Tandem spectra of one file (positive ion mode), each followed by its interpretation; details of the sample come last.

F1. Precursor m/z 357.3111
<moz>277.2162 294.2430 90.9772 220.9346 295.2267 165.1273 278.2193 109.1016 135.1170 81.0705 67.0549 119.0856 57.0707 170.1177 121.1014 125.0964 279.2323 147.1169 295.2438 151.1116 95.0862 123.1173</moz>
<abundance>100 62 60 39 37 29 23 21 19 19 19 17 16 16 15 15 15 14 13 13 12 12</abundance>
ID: Tentative composition C20H41N2O3+. Another ion of the same compound would help confirm this. Retention 262 s.
Peak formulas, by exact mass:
- 294.2430 = C18H32NO2+
- 279.2323 = C18H31O2+
- 170.1177 = C9H16NO2+
- 165.1273 = C11H17O+
- 151.1116 = C10H15O+
- 147.1169 = C11H15+
- 135.1170 = C10H15+
- 125.0964 = C8H13O+
- 123.1173 = C9H15+
- 121.1014 = C9H13+
- 119.0856 = C9H11+
- 109.1016 = C8H13+
- 95.0862 = C7H11+
- 81.0705 = C6H9+
- 67.0549 = C5H7+
- 57.0707 = C4H9+

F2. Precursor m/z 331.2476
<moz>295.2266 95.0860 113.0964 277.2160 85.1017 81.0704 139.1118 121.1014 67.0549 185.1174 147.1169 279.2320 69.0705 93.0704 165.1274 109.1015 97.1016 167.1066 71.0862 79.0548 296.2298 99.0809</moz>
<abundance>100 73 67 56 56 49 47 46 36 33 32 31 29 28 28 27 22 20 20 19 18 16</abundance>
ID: Likely formula C18H34O5 ([M+H]+, ion C18H35O5+). Retention 267 s.
Peak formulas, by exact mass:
- 277.2160 = C18H29O2+
- 185.1174 = C10H17O3+
- 167.1066 = C10H15O2+
- 165.1274 = C11H17O+
- 147.1169 = C11H15+
- 139.1118 = C9H15O+
- 121.1014 = C9H13+
- 113.0964 = C7H13O+
- 109.1015 = C8H13+
- 99.0809 = C6H11O+
- 97.1016 = C7H13+
- 95.0860 = C7H11+
- 93.0704 = C7H9+
- 85.1017 = C6H13+
- 81.0704 = C6H9+
- 79.0548 = C6H7+
- 71.0862 = C5H11+
- 69.0705 = C5H9+
- 67.0549 = C5H7+

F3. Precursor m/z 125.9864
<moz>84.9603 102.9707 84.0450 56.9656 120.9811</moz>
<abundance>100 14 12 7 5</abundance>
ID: Likely calcium adduct ion: CaC3H4NO2+. Retention 263 s.

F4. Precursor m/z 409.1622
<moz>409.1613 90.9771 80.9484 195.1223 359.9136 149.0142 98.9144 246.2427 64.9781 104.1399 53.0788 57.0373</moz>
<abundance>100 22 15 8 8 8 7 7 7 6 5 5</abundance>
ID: Tentative composition C22H26NaO6+. Another ion of the same compound would help confirm this. Retention 266 s.

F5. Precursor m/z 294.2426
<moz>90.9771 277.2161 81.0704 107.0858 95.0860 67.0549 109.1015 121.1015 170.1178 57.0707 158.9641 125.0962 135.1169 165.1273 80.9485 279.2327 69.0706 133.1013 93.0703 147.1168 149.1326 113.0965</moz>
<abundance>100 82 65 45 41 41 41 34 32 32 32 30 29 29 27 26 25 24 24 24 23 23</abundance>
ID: Tentative composition C18H32NO2+. Retention 262 s.
Peak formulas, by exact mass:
- 277.2161 = C18H29O2+
- 170.1178 = C9H16NO2+
- 165.1273 = C11H17O+
- 149.1326 = C11H17+
- 147.1168 = C11H15+
- 135.1169 = C10H15+
- 133.1013 = C10H13+
- 125.0962 = C8H13O+
- 121.1015 = C9H13+
- 113.0965 = C7H13O+
- 109.1015 = C8H13+
- 107.0858 = C8H11+
- 95.0860 = C7H11+
- 93.0703 = C7H9+
- 81.0704 = C6H9+
- 69.0706 = C5H9+
- 67.0549 = C5H7+
- 57.0707 = C4H9+

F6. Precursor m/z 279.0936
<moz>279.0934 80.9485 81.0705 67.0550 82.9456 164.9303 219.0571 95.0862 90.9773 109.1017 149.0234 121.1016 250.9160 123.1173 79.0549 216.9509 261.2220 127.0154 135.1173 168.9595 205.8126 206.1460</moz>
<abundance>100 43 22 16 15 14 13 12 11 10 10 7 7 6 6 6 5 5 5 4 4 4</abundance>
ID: Tentative composition C18H16OP+. Retention 262 s.

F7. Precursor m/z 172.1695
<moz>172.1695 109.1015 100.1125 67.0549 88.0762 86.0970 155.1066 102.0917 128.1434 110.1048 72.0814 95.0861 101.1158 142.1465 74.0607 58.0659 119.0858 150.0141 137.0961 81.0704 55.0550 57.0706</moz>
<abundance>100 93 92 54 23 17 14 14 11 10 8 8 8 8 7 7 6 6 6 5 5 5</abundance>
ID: Likely formula C10H21NO ([M+H]+, ion C10H22NO+). Retention 267 s.
Peak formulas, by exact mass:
- 172.1695 = precursor
- 128.1434 = C8H18N+
- 109.1015 = C8H13+
- 102.0917 = C5H12NO+
- 100.1125 = C6H14N+
- 95.0861 = C7H11+
- 88.0762 = C4H10NO+
- 86.0970 = C5H12N+
- 81.0704 = C6H9+
- 74.0607 = C3H8NO+
- 72.0814 = C4H10N+
- 67.0549 = C5H7+
- 58.0659 = C3H8N+
- 57.0706 = C4H9+
- 55.0550 = C4H7+

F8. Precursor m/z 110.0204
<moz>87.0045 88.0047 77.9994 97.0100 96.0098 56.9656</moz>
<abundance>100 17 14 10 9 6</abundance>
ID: Likely magnesium adduct ion: MgC2H4N3O+. A better scan would help confirm this. Retention 268 s.

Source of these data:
Species named by the depositors: Homo sapiens
Instrument: Q Exactive
Study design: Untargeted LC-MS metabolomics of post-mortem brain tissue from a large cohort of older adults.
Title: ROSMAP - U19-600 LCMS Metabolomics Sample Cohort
